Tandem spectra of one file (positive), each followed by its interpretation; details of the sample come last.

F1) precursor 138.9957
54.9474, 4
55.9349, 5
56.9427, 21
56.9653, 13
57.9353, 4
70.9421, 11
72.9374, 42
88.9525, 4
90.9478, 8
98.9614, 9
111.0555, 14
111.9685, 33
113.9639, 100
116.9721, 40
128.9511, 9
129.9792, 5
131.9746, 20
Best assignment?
Reads as inorganic or metal-containing ion. RT = 507 s

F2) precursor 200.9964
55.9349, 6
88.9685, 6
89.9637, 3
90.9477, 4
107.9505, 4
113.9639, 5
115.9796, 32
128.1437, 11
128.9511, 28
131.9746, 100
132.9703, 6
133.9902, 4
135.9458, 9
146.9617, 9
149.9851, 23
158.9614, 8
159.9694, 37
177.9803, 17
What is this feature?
Reads as inorganic or metal-containing ion. RT = 506 s

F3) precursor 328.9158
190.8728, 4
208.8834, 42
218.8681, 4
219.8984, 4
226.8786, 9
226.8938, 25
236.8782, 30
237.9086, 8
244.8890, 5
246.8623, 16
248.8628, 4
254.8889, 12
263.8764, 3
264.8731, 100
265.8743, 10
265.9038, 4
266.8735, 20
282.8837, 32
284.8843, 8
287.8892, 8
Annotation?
Reads as inorganic or metal-containing ion. RT = 505 s

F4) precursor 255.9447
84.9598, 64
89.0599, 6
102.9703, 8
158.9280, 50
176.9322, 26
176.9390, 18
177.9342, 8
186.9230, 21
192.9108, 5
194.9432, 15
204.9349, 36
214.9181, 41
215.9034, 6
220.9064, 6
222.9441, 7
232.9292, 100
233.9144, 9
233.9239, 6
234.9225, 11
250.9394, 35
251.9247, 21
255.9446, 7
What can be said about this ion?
Reads as inorganic or metal-containing ion. RT = 505 s

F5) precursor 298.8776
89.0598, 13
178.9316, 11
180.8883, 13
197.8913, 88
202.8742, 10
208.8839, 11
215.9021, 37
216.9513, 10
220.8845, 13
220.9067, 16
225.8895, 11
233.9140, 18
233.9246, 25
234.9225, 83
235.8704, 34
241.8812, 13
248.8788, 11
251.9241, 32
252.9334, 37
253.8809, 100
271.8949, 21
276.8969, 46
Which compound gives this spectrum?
Reads as inorganic or metal-containing ion. RT = 505 s

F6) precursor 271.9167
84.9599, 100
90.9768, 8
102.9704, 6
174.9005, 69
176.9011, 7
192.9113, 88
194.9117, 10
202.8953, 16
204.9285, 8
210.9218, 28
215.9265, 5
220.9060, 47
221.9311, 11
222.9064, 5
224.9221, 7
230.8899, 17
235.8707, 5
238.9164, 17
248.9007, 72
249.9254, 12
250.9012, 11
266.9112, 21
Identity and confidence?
Reads as inorganic or metal-containing ion. RT = 504 s

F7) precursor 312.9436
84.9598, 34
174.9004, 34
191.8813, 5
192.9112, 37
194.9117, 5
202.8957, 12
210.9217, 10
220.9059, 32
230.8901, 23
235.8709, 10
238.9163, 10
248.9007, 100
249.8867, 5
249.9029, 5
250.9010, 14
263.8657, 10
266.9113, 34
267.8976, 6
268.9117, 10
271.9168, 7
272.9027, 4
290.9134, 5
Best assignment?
Reads as inorganic or metal-containing ion. RT = 504 s

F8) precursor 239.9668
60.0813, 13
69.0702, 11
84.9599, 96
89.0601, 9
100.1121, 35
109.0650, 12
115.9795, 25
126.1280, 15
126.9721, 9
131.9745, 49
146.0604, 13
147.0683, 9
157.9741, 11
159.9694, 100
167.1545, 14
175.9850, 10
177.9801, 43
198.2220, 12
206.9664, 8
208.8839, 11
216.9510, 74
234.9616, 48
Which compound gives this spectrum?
Reads as inorganic or metal-containing ion. RT = 506 s

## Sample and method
Organism: Homo sapiens
Mass spectrometer: Q Exactive
Material: serum
Study: U19 T1000 Serum Untargeted Metabolomics
